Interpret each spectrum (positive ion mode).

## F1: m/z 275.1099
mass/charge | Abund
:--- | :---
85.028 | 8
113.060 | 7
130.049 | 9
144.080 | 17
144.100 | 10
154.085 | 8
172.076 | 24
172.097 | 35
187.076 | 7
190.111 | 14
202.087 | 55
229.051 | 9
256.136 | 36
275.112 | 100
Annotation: Low-mass fragments fit 172.097 C8H14NO3+, 85.028 C4H5O2+. tR 1.4 min.

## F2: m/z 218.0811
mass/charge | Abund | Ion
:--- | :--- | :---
86.096 | 4 | 
105.032 | 2 | 
131.046 | 1 | 
131.072 | 1 | 
144.081 | 4 | C10H10N+ (loss of C2H2O3)
158.060 | 2 | C10H8NO+ (loss of C2H4O2)
159.068 | 2 | C10H9NO+•
172.075 | 2 | C11H10NO+ (loss of CH2O2)
172.097 | 3 | 
173.083 | 15 | C11H11NO+•
174.088 | 4 | 
200.070 | 4 | C12H10NO2+ (loss of H2O)
201.075 | 1 | 
218.081 | 100 | precursor
Annotation: Tentatively 2-(1-methyl-4-oxoquinolin-2-yl)acetic acid, Cn1c(CC(=O)O)cc(=O)c2ccccc21 (C12H11NO3, [M+H]+). Confidence 0.54. tR 1.5 min.
Candidates for C12H11NO3 [M+H]+, with the chance of each: 2-(1-methyl-4-oxoquinolin-2-yl)acetic acid, Cn1c(CC(=O)O)cc(=O)c2ccccc21, p=54% | 2-(1-methyl-2-oxoquinolin-4-yl)acetic acid, Cn1c(=O)cc(CC(=O)O)c2ccccc21, p=6% | something else, p=40%

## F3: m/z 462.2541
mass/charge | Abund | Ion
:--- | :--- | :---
89.058 | 14 | 
93.070 | 10 | C7H9+
133.087 | 21 | 
145.045 | 10 | 
147.045 | 8 | C9H7O2+
151.039 | 9 | C8H7O3+
167.073 | 11 | C12H9N+•
177.055 | 20 | C10H9O3+
180.067 | 11 | 
188.090 | 9 | 
283.177 | 100 | C15H25NO4+•
284.176 | 14 | 
460.178 | 9 | 
460.221 | 11 | 
Annotation: Ion formula C18H40NO12+; adduct and structure open. A better scan would help confirm this. Confidence 0.96. tR 1.4 min.

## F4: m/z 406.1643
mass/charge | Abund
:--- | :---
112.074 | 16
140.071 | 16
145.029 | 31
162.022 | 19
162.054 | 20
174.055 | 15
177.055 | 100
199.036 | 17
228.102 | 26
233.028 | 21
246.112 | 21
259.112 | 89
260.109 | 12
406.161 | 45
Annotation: Low-mass fragments fit 140.071 C7H10NO2+. Ranked ion formulas (unconfirmed): C16H28N3O7S+, score 0.31. tR 1.6 min.

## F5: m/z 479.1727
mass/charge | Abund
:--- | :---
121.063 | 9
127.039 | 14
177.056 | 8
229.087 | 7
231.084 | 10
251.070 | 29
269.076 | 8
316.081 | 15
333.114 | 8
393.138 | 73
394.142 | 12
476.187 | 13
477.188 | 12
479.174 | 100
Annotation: Neutral losses: C6H10O4 to 333.114. Low-mass fragments fit 127.039 C6H7O3+. tR 1.6 min.

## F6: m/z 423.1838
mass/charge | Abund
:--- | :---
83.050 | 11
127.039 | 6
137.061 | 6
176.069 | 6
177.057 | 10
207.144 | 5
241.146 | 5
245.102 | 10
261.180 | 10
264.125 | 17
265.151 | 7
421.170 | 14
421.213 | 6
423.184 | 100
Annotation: Low-mass fragments fit 127.039 C6H7O3+, 83.050 C5H7O+. tR 1.3 min.

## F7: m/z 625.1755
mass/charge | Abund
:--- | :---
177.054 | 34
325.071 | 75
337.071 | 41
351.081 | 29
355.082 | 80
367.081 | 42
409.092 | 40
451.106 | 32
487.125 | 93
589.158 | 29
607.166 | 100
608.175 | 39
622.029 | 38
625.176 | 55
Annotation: Ion formula C28H33O16+; adduct and structure open. tR 1.6 min.

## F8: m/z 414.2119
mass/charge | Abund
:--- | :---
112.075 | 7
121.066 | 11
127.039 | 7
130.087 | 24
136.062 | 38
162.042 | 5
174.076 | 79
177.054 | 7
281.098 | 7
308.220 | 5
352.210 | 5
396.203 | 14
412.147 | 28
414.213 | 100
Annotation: Low-mass fragments fit 174.076 C7H12NO4+, 130.087 C6H12NO2+, 112.075 C6H10NO+. tR 1.4 min.

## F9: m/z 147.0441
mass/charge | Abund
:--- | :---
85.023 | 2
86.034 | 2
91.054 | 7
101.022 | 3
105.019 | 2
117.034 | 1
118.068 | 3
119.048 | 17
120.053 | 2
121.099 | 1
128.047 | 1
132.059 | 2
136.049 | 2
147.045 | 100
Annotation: Ion formula C9H7O2+; adduct and structure open. A better scan would help confirm this. tR 1.4 min.

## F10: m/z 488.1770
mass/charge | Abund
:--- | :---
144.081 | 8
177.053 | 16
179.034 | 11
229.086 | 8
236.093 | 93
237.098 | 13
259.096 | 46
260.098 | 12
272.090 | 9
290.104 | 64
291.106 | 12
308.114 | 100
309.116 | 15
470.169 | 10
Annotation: C21H30NO12+; most likely C21H29NO12 as [M+H]+. No structure assigned. tR 1.4 min.

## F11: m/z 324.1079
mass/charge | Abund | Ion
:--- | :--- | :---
147.043 | 3 | 
162.055 | 100 | C9H8NO2+ (loss of C6H10O5)
163.058 | 9 | 
177.056 | 5 | 
236.092 | 21 | C12H14NO4+ (loss of C3H4O3)
239.071 | 6 | 
241.049 | 3 | 
271.096 | 5 | 
281.075 | 3 | 
285.112 | 6 | 
290.104 | 9 | 
297.114 | 7 | 
308.114 | 17 | 
309.119 | 5 | 
Annotation: C15H18NO7+; most likely C15H17NO7 as [M+H]+. No structure assigned. Confidence 0.72. tR 1.4 min.

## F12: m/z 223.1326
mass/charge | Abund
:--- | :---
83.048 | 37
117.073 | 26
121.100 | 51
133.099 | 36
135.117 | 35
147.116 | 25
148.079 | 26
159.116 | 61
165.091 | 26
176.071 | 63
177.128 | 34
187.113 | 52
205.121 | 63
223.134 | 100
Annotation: Ion formula C13H19O3+; adduct and structure open. tR 1.5 min.

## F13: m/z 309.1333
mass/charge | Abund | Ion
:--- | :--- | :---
95.049 | 19 | C6H7O+
105.071 | 22 | 
117.071 | 18 | 
119.085 | 18 | C9H11+ (loss of C7H10O6)
123.045 | 20 | C7H7O2+ (loss of C9H14O4)
145.065 | 17 | C10H9O+ (loss of C6H12O5)
147.044 | 19 | C9H7O2+ (loss of C7H14O4)
149.094 | 17 | 
159.117 | 61 | C12H15+ (loss of C4H6O6)
177.056 | 20 | 
177.128 | 23 | C12H17O+ (loss of C4H4O5)
187.113 | 18 | 
205.123 | 100 | C13H17O2+ (loss of C3H4O4)
307.129 | 24 | 
Annotation: Best ion formula, uncertain: C16H21O6+. Confidence 0.90. tR 1.8 min.

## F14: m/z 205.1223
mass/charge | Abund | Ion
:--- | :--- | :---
91.053 | 9 | C7H7+ (loss of C6H10O2)
119.050 | 26 | C8H7O+ (loss of C5H10O)
119.087 | 17 | 
121.103 | 9 | 
135.045 | 9 | C8H7O2+ (loss of C5H10)
145.100 | 9 | 
147.043 | 30 | C9H7O2+ (loss of C4H10)
149.059 | 15 | C9H9O2+ (loss of C4H8)
159.116 | 54 | C12H15+ (loss of CH2O2)
161.132 | 16 | C12H17+ (loss of CO2)
175.038 | 100 | 
187.113 | 11 | 
189.127 | 9 | 
205.123 | 90 | precursor
Annotation: Ion formula C13H17O2+; adduct and structure open. A better scan would help confirm this. Confidence 0.98. tR 1.8 min.

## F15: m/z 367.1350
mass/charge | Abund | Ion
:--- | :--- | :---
91.054 | 9 | C7H7+
119.049 | 10 | C8H7O+
126.999 | 9 | C3H4NaO4+
147.044 | 74 | C9H7O2+
175.040 | 13 | C10H7O3+ (loss of C6H17NaO5)
193.088 | 8 | 
203.083 | 12 | 
207.066 | 19 | C11H11O4+ (loss of C5H13NaO4)
263.127 | 42 | C15H19O4+ (loss of CH5NaO4)
305.137 | 8 | 
347.263 | 8 | 
348.274 | 8 | 
365.273 | 8 | 
367.137 | 100 | precursor
Annotation: Best ion formula, uncertain: C16H24NaO8+. A better scan would help confirm this. Confidence 0.76. tR 1.8 min.

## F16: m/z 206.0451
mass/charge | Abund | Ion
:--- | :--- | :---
119.048 | 4 | C8H7O+ (loss of C2HNO3)
128.061 | 3 | 
132.043 | 16 | 
145.064 | 4 | 
146.060 | 8 | 
149.095 | 4 | 
159.115 | 4 | 
160.040 | 23 | C9H6NO2+ (loss of CH2O2)
178.051 | 44 | C9H8NO3+ (loss of CO)
179.053 | 8 | 
188.038 | 5 | 
188.068 | 12 | 
189.077 | 4 | 
206.044 | 100 | precursor
Annotation: C10H8NO4+; most likely C10H7NO4 as [M+H]+. No structure assigned. Confidence 0.79. tR 1.4 min.
Candidates for C10H7NO4 [M+H]+, with the chance of each: xanthurenic acid, O=C(O)c1cc(O)c2cccc(O)c2n1, p=26% | 6-hydroxykynurenic acid, O=C(O)c1cc(=O)c2cc(O)ccc2[nH]1, p=10% | something else, p=64%

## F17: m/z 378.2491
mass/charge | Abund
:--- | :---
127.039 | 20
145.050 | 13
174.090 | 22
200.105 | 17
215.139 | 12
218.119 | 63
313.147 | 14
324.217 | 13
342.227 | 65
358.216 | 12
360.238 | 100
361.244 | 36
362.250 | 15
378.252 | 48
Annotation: Neutral losses: H2O to 360.238, 2 H2O to 342.227, 3 H2O to 324.217. Low-mass fragments fit 145.050 C7H5N4+, 127.039 C6H7O3+. tR 1.4 min.

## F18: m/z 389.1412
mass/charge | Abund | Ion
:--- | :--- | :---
85.029 | 8 | C4H5O2+
109.102 | 6 | C8H13+
127.038 | 7 | C6H7O3+
143.107 | 9 | C8H15O2+
145.028 | 29 | C9H5O2+
147.046 | 7 | 
177.054 | 98 | C10H9O3+
178.059 | 10 | 
207.065 | 26 | C11H11O4+ (loss of C4H15NaO6)
207.138 | 8 | C13H19O2+ (loss of C2H7NaO8)
303.105 | 45 | C11H20NaO8+ (loss of C4H6O2)
304.110 | 6 | 
387.124 | 13 | 
389.144 | 100 | precursor
Annotation: Best ion formula, uncertain: C15H26NaO10+. Confidence 0.51. tR 1.6 min.

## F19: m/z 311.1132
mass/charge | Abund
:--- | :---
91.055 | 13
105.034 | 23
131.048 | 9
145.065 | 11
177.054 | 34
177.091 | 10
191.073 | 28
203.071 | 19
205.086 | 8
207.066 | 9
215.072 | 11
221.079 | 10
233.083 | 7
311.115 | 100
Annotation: Low-mass fragments fit 91.055 C7H7+. tR 1.4 min.

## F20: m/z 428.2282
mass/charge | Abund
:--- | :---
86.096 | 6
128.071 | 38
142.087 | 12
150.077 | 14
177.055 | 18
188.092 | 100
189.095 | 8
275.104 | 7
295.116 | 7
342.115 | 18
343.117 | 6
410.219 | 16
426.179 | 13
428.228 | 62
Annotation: Low-mass fragments fit 150.077 C6H8N5+, 142.087 C7H12NO2+, 86.096 C5H12N+. tR 1.7 min.

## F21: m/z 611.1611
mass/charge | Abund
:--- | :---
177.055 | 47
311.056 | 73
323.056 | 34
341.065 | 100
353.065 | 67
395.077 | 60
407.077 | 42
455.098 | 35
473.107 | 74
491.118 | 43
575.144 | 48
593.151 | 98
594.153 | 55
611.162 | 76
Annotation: Ion formula C27H31O16+; adduct and structure open. tR 1.6 min.

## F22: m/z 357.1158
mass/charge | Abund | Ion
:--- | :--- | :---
91.054 | 3 | C7H7+
127.039 | 4 | C6H7O3+
130.085 | 4 | 
135.116 | 8 | C10H15+
145.031 | 4 | 
161.095 | 3 | 
177.052 | 5 | C8H10NaO3+ (loss of C6H12O6)
179.106 | 15 | C11H15O2+ (loss of C3H7NaO7)
194.043 | 3 | 
197.118 | 48 | C11H17O3+ (loss of C3H5NaO6)
287.038 | 3 | 
289.054 | 5 | C9H14NaO9+ (loss of C5H8)
342.231 | 5 | 
357.115 | 100 | precursor
Annotation: C14H22NaO9+; most likely C14H22O9 as [M+Na]+. No structure assigned. A better scan would help confirm this. Confidence 0.79. tR 1.8 min.

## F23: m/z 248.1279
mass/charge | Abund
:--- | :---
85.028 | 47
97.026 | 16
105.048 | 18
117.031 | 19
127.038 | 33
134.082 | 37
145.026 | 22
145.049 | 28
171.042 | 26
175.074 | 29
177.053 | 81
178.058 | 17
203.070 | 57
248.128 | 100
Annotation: Neutral losses: C2H7N to 203.070. Low-mass fragments fit 127.038 C6H7O3+, 85.028 C4H5O2+. tR 1.5 min.

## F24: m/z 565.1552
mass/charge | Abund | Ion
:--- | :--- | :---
283.060 | 51 | C16H11O5+
284.066 | 18 | 
291.034 | 12 | C10H11O10+
309.075 | 10 | C18H13O5+
313.071 | 86 | C17H13O6+
314.074 | 15 | 
337.071 | 25 | C19H13O6+
367.080 | 11 | C20H15O7+ (loss of C6H14O7)
379.082 | 16 | 
397.092 | 15 | C21H17O8+ (loss of C5H12O6)
415.103 | 32 | C21H19O9+ (loss of C5H10O5)
433.114 | 100 | C21H21O10+ (loss of C5H8O4)
434.117 | 23 | 
565.155 | 66 | precursor
Annotation: [M+H]+ of C26H28O14; a weak lead is O=c1cc(-c2ccc(O)cc2)oc2c(C3OC(CO)C(O)C(O)C3OC3OC(CO)C(O)C3O)c(O)cc(O)c12 or something close to it. Confidence 0.52. tR 1.7 min.
Candidates for C26H28O14 [M+H]+, with the chance of each: Isovitexin 2''-O-arabinoside, O=c1cc(-c2ccc(O)cc2)oc2cc(O)c(C3OC(CO)C(O)C(O)C3OC3OCC(O)C(O)C3O)c(O)c12, p=10% | O=c1cc(-c2ccc(O)cc2)oc2c(C3OC(CO)C(O)C(O)C3OC3OCC(O)C(O)C3O)c(O)cc(O)c12, p=6% | O=c1cc(-c2ccc(O)cc2)oc2c(C3OC(CO)C(O)C(O)C3OC3OC(CO)C(O)C3O)c(O)cc(O)c12, p=4% | something else, p=80%

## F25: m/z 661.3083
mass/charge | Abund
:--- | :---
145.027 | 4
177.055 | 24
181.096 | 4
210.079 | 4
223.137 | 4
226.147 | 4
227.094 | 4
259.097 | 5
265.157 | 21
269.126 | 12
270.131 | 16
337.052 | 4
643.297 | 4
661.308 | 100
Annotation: Neutral losses: H2O to 643.297. tR 1.5 min.

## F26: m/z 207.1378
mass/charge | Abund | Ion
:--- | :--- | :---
95.086 | 19 | C7H11+ (loss of C6H8O2)
119.087 | 6 | 
120.078 | 6 | 
123.081 | 9 | C8H11O+ (loss of C5H8O)
135.116 | 5 | C10H15+ (loss of C3H4O2)
145.102 | 7 | 
147.043 | 8 | 
147.116 | 13 | C11H15+ (loss of C2H4O2)
149.096 | 8 | C10H13O+ (loss of C3H6O)
160.122 | 6 | 
161.132 | 7 | C12H17+ (loss of CH2O2)
175.040 | 21 | 
189.127 | 19 | C13H17O+ (loss of H2O)
207.138 | 100 | precursor
Annotation: Ion formula C13H19O2+; adduct and structure open. A better scan would help confirm this. Confidence 0.94. tR 1.8 min.
Candidates for C13H18O2 [M+H]+, with the chance of each: 4-Oxo-b-ionone, CC(=O)C=CC1=C(C)C(=O)CCC1(C)C, p=9% | Nectriatone B, CC(=O)C=CC1(C)C(C)C=CC(=O)C1C, p=3% | something else, p=88%

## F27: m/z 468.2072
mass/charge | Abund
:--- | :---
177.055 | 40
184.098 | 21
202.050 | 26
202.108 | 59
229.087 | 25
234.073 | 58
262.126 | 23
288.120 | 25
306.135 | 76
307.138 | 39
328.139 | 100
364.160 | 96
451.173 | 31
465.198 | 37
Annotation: No confident match or formula. tR 1.7 min.

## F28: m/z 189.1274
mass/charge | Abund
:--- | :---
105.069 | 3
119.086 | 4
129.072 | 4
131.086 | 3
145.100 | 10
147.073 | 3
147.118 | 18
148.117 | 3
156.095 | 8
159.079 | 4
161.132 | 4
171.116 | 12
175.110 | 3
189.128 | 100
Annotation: Ion formula C13H17O+; adduct and structure open. tR 1.8 min.

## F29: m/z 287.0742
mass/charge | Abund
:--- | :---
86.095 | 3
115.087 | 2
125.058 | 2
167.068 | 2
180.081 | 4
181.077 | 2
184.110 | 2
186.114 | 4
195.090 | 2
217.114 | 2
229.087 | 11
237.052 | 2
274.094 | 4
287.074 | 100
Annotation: Not annotated. tR 1.7 min.

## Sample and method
Sample origin: Citrus sinensis
Mass spectrometer: maXis 4G
Study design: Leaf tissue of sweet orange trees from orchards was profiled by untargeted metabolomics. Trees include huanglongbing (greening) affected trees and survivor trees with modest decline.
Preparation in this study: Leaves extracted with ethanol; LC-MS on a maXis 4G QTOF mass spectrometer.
Method: maXis 4G LC-MS
Material: leaf
Extract: ethanol
Data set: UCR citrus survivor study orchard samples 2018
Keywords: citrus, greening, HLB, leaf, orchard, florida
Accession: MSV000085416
